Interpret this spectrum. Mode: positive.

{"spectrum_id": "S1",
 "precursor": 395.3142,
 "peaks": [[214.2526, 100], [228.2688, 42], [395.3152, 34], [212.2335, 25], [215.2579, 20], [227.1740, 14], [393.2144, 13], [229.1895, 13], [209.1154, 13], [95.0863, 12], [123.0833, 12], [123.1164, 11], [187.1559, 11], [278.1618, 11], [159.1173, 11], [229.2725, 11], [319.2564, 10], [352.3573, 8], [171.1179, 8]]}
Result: Small ions: 159.1173 C12H15+, 123.1164 C9H15+, 95.0863 C7H11+. Retention time: 487 s.

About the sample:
Species: Homo sapiens
Mass spectrometer: maXis
Material: face skin swab
Time: clinic visit
Extract: methanol 100%
Clinical group: transplant recipients, chronic illness
Treatment: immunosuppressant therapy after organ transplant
Side: Left
Method: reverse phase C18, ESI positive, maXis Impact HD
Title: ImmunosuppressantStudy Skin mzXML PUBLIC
